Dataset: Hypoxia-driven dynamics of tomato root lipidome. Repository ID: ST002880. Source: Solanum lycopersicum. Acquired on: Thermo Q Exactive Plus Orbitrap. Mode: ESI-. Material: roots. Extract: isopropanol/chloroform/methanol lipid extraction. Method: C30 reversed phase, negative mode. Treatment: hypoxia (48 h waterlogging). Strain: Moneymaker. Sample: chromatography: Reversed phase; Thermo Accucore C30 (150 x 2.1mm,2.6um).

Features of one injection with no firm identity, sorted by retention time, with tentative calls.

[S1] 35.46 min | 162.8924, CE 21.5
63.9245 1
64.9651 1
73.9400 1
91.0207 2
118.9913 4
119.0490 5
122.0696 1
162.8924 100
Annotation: Reads as inorganic or metal-containing ion. This scan alone may not settle the call.

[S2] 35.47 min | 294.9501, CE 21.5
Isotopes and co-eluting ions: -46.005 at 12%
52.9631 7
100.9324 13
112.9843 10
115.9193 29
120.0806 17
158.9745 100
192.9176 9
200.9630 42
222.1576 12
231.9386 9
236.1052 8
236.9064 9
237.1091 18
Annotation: Reads as inorganic or metal-containing ion.

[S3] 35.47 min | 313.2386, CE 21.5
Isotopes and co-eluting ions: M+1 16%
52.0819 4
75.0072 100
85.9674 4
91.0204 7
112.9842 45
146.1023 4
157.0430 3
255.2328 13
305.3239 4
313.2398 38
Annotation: C18H33O4-; most likely C18H34O4 as [M-H]-. No structure assigned. Some main peaks are unassigned, so the spectrum may be mixed.

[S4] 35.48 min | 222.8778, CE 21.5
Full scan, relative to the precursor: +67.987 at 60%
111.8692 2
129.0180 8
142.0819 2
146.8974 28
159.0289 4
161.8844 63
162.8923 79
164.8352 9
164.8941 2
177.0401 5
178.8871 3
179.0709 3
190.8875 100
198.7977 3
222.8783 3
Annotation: Reads as inorganic or metal-containing ion.

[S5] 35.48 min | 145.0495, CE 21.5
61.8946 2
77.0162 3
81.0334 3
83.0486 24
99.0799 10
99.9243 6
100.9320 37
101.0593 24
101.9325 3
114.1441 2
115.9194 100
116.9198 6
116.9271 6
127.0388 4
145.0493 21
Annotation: Reads as inorganic or metal-containing ion. This scan alone may not settle the call. The spectrum may be mixed.

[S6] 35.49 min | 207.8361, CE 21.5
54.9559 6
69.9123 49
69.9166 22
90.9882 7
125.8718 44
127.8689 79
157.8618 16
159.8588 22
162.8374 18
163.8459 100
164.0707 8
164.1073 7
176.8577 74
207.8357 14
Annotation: Reads as inorganic or metal-containing ion. The spectrum may be mixed.

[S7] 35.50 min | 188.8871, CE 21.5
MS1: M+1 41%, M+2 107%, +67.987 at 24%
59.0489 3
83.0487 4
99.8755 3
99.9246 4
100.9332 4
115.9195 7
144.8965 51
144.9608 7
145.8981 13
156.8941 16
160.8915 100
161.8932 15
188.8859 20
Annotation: Reads as inorganic or metal-containing ion.

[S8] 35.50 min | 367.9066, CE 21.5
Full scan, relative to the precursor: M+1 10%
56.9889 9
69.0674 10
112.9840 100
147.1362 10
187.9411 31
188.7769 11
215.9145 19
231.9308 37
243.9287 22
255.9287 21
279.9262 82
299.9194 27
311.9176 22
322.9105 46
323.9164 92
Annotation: Reads as inorganic or metal-containing ion.
